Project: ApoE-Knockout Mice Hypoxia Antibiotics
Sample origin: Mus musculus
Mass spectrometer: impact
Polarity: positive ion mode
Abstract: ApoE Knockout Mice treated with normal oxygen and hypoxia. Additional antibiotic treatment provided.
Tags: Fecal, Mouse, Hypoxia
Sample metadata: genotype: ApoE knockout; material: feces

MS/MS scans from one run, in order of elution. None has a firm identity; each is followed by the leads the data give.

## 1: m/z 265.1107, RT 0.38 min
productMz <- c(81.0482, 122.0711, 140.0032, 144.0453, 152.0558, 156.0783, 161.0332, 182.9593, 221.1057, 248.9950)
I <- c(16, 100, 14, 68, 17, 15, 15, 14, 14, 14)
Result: Ion formula probably C12H17N4OS+.

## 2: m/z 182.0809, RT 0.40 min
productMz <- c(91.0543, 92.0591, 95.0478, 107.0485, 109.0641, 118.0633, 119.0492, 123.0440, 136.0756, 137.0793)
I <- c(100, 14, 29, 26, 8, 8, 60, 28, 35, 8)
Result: [M+H]+ of C9H11NO3; best candidate, uncertain: Tyrosine, NC(Cc1ccc(O)cc1)C(=O)O. (p = 0.60).
Peak formulas, by exact mass: 91.0543 C7H7+ | 107.0485 C7H7O+ | 109.0641 C7H9O+ | 119.0492 C8H7O+ | 123.0440 C7H7O2+ | 136.0756 C8H10NO+
Chance of each structure for C9H11NO3 [M+H]+: Tyrosine, NC(Cc1ccc(O)cc1)C(=O)O, p=0.60 | none of these, p=0.40

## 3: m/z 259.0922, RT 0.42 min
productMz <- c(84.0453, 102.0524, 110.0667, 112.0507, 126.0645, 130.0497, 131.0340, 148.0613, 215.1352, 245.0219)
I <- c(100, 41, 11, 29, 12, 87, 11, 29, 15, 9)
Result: Ion formula probably C10H15N2O6+.

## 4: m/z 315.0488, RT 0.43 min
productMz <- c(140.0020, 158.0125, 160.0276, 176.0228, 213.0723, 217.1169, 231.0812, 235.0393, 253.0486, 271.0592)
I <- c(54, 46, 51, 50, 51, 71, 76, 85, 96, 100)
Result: Ion formula probably C16H11O7+. This scan alone may not settle the call. Much of the strong signal is not assigned to this ion.

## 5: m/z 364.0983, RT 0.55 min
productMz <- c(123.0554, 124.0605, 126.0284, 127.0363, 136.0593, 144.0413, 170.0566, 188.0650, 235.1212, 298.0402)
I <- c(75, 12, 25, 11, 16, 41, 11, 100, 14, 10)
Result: Ion formula probably C12H18N3O10+.

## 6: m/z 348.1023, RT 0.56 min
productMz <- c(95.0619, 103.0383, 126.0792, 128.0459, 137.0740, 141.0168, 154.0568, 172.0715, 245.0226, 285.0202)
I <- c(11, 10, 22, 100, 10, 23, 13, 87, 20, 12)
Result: Ion C12H18N3O9+, likely [M+H]+ of C12H17N3O9; structure open. (p = 0.72).
Peak formulas, by exact mass: 103.0383 C4H7O3+ | 128.0459 C4H6N3O2+ | 141.0168 C4H3N3O3+• | 172.0715 C6H10N3O3+
Chance of each structure for C12H17N3O9 [M+H]+: Cc1ncc([N+](=O)[O-])n1CCOC1OC(C(=O)O)C(O)C(O)C1O, p=0.40 | Cc1nc([N+](=O)[O-])cn1CCOC1OC(C(=O)O)C(O)C(O)C1O (in silico), p=0.05 | none of these, p=0.55

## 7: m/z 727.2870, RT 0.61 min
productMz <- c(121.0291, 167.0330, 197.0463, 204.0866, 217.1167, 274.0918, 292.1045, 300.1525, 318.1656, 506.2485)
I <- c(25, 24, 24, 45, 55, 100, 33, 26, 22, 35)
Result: No formula scored well. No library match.

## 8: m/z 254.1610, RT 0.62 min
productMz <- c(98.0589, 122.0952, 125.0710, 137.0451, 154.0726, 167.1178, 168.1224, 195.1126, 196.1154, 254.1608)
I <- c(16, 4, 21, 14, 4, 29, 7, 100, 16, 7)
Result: Tentatively Verpacamide A, NC(N)=NCCCC1NC(=O)C2CCCN2C1=O or a related isomer (C11H19N5O2, [M+H]+). (p = 0.66).
Peak formulas, by exact mass: 122.0952 C8H12N+ | 125.0710 C6H9N2O+ | 137.0451 C5H5N4O+ | 154.0726 C5H8N5O+ | 167.1178 C9H15N2O+ | 195.1126 C10H15N2O2+ | 254.1608 precursor
Chance of each structure for C11H19N5O2 [M+H]+: Verpacamide A, NC(N)=NCCCC1NC(=O)C2CCCN2C1=O, p=0.66 | none of these, p=0.34

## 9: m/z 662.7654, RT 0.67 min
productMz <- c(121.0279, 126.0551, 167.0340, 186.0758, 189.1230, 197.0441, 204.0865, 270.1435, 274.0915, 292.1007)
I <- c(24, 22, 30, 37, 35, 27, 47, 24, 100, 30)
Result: By mass alone: 126.0551 C6H8NO2+. No formula scored well. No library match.

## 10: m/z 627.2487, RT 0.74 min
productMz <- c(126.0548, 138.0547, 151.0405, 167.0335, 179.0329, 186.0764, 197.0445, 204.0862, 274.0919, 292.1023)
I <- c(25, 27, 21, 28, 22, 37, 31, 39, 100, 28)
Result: By mass alone: 138.0547 C7H8NO2+, 126.0548 C6H8NO2+. No formula scored well. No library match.

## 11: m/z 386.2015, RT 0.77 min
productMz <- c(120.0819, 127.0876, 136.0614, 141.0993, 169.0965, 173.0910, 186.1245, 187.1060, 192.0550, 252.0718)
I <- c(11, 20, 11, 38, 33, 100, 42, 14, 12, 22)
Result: Ion C16H28N5O6+, likely [M+H]+ of C16H27N5O6; structure open. This scan alone may not settle the call. (p = 0.91).
Peak formulas, by exact mass: 136.0614 C5H6N5+ | 169.0965 C8H13N2O2+ | 173.0910 C7H13N2O3+
Chance of each structure for C16H27N5O6 [M+H]+: CC(C)C(NC(=O)C(N)CC(N)=O)C(=O)N1CCCC1C(=O)NCC(=O)O (in silico), p=0.17 | none of these, p=0.83

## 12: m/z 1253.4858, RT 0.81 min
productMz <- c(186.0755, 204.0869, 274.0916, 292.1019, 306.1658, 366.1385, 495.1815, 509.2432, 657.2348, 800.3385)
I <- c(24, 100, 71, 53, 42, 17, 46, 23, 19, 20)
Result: No formula scored well. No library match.

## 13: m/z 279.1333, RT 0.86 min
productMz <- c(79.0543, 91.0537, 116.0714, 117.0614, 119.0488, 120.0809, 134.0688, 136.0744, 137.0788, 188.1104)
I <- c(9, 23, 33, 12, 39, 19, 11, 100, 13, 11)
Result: Ion C14H19N2O4+, likely [M+H]+ of C14H18N2O4; structure open. Class: Carboxylic acids and derivatives. (p = 0.79).
Peak formulas, by exact mass: 79.0543 C6H7+ | 91.0537 C7H7+ | 119.0488 C8H7O+ | 120.0809 C8H10N+ | 136.0744 C8H10NO+

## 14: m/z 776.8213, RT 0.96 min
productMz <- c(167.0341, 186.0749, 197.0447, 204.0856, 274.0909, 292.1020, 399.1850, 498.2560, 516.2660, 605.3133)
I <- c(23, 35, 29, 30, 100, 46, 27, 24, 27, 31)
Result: No formula scored well. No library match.

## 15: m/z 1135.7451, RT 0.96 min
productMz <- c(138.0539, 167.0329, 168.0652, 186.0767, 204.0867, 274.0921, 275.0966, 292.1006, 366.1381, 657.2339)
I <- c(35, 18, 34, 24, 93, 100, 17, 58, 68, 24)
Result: By mass alone: 168.0652 C8H10NO3+. No formula scored well. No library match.

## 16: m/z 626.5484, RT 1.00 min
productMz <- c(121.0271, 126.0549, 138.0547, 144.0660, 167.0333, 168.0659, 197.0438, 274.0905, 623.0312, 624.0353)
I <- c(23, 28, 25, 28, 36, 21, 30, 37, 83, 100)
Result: By mass alone: 168.0659 C8H10NO3+, 138.0547 C7H8NO2+, 126.0549 C6H8NO2+. No formula scored well. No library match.

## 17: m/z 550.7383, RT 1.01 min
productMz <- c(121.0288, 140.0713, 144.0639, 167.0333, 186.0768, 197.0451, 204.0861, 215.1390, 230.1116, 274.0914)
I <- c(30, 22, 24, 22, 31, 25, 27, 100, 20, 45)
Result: No formula scored well. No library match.

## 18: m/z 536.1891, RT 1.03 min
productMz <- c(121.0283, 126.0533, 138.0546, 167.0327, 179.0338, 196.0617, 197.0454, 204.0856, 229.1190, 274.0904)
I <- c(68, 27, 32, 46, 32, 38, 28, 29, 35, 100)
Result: By mass alone: 138.0546 C7H8NO2+. No formula scored well. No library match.

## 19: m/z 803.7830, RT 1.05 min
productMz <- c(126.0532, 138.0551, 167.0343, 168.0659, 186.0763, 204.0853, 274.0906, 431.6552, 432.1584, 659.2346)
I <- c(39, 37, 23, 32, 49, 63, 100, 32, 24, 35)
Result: By mass alone: 138.0551 C7H8NO2+. No formula scored well. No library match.

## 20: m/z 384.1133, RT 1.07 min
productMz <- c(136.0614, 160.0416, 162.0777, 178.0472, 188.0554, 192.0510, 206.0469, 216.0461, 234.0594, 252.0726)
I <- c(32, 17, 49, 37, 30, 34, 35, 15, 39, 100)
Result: [M+H]+ of C14H17N5O8; best candidate, uncertain: S-N6-succinyladenosine, O=C(O)CC(Nc1ncnc2c1ncn2C1OC(CO)C(O)C1O)C(=O)O. Class: Purine nucleosides. (p = 0.53).
Peak formulas, by exact mass: 136.0614 C5H6N5+ | 162.0777 C7H8N5+ | 192.0510 C7H6N5O2+ | 216.0461 C3H10N3O8+ | 234.0594 C8H12NO7+ | 252.0726 C9H10N5O4+
Chance of each structure for C14H17N5O8 [M+H]+: S-N6-succinyladenosine, O=C(O)CC(Nc1ncnc2c1ncn2C1OC(CO)C(O)C1O)C(=O)O, p=0.53 | none of these, p=0.47

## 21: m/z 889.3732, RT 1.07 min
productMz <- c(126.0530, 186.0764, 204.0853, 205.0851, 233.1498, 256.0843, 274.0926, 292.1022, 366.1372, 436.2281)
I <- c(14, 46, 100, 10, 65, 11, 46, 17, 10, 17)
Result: Ion formula probably C35H61N4O22+. (p = 0.71).
Peak formulas, by exact mass: 126.0530 C4H6N4O+• | 186.0764 C8H12NO4+ | 204.0853 C8H14NO5+ | 205.0851 C12H13O3+ | 233.1498 C10H21N2O4+ | 256.0843 C14H12N2O3+• | 274.0926 C11H16NO7+ | 292.1022 C11H18NO8+ | 436.2281 C18H34N3O9+

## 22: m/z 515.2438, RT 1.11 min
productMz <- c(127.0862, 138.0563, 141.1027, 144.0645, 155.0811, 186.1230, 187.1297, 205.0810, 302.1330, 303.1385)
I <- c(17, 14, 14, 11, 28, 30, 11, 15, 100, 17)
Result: Ion C21H35N6O9+, likely [M+H]+ of C21H34N6O9; structure open. This scan alone may not settle the call. (p = 0.77).
Peak formulas, by exact mass: 127.0862 C6H11N2O+ | 141.1027 C7H13N2O+ | 144.0645 C6H10NO3+ | 155.0811 C7H11N2O2+ | 186.1230 C8H16N3O2+ | 187.1297 C6H15N6O+ | 205.0810 C7H13N2O5+ | 302.1330 C12H20N3O6+
Chance of each structure for C21H34N6O9 [M+H]+: CC(C)C(NC(=O)C(N)CC(N)=O)C(=O)N1CCCC1C(=O)NCC(=O)NC(CCC(=O)O)C(=O)O (in silico), p=0.15 | none of these, p=0.85

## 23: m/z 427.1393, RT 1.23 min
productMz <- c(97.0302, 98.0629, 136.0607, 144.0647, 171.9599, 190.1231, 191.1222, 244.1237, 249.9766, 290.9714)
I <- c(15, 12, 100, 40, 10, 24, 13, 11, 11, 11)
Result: Ion C16H23N6O6S+, likely [M+H]+ of C16H22N6O6S; structure open. This scan alone may not settle the call. (p = 0.71).
Peak formulas, by exact mass: 144.0647 C6H10NO3+
Chance of each structure for C16H22N6O6S [M+H]+: CC(=O)NC(CCSCC1OC(n2cnc3c(N)ncnc32)C(O)C1O)C(=O)O (in silico), p=0.08 | CC(=O)N(CC1OC(n2cnc3c(N)ncnc32)C(O)C1O)C(CCS)C(=O)O, p=0.03 | none of these, p=0.89

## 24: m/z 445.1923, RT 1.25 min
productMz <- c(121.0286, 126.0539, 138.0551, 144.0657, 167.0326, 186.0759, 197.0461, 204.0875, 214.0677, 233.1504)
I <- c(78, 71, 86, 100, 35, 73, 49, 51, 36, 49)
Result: By mass alone: 144.0657 C6H10NO3+, 138.0551 C7H8NO2+. No formula scored well. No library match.

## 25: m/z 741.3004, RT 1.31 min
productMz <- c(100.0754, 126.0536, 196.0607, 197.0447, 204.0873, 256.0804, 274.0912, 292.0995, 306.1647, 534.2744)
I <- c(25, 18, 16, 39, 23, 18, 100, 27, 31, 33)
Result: By mass alone: 100.0754 C5H10NO+. No formula scored well. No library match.

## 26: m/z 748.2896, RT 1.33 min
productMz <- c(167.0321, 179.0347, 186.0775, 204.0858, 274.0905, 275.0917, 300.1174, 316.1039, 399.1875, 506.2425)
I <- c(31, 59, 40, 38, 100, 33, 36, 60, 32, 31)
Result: No formula scored well. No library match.

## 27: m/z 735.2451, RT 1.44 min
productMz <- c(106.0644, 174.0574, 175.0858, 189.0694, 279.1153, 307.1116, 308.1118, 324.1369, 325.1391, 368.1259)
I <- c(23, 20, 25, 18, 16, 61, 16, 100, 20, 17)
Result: Ion formula probably C32H43N6O10S2+. (p = 0.89).
Peak formulas, by exact mass: 106.0644 C7H8N+ | 174.0574 C7H12NO2S+ | 175.0858 C10H11N2O+
Chance of each structure for C16H21N3O5S [2M+H]+: CC1(C)SC(C(NC(=O)C(N)c2ccccc2)C(=O)O)NC1C(=O)O, p=0.30 | none of these, p=0.70

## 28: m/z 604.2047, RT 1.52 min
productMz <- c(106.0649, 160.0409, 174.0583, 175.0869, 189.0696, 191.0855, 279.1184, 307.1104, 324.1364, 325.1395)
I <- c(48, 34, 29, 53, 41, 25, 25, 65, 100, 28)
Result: By mass alone: 106.0649 C7H8N+. No formula scored well. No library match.

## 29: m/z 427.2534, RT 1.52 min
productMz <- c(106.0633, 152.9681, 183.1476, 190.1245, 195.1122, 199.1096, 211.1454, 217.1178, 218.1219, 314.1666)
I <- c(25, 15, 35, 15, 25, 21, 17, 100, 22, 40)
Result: Ion formula probably C20H35N4O6+. This scan alone may not settle the call.

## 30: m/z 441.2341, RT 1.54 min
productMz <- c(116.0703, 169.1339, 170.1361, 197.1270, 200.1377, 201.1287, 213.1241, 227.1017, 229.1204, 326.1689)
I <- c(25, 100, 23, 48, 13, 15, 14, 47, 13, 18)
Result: Ion formula C20H33N4O7+; adduct and structure open. This scan alone may not settle the call. (p = 0.91).
Peak formulas, by exact mass: 116.0703 C5H10NO2+ | 169.1339 C9H17N2O+ | 197.1270 C10H17N2O2+ | 227.1017 C10H15N2O4+ | 229.1204 C13H15N3O+• | 326.1689 C15H24N3O5+

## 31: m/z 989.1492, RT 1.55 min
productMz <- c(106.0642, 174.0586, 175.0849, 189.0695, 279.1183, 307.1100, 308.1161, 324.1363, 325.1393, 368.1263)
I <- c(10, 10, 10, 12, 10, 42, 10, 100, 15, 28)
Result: By mass alone: 106.0642 C7H8N+. No formula scored well. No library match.

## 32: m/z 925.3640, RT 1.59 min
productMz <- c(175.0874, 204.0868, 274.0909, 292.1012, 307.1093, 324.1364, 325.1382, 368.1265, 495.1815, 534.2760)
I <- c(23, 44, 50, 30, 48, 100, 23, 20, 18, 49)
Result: No formula scored well. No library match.

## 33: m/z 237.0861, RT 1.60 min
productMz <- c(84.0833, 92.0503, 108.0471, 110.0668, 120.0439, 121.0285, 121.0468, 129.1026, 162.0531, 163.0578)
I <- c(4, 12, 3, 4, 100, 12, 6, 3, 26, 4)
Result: [M+H]+ of C11H12N2O4; best candidate, uncertain: 2-[(4-acetamidobenzoyl)amino]acetic acid, CC(=O)Nc1ccc(C(=O)NCC(=O)O)cc1. Class: Benzene and substituted derivatives. This scan alone may not settle the call. (p = 0.68).
Peak formulas, by exact mass: 120.0439 C7H6NO+ | 121.0285 C7H5O2+
Chance of each structure for C11H12N2O4 [M+H]+: 2-[(4-acetamidobenzoyl)amino]acetic acid, CC(=O)Nc1ccc(C(=O)NCC(=O)O)cc1, p=0.68 | none of these, p=0.32

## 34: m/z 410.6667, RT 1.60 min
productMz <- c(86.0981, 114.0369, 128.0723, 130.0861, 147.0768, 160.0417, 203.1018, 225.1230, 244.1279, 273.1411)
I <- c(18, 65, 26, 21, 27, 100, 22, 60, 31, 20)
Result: By mass alone: 130.0861 C6H12NO2+. No formula scored well. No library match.
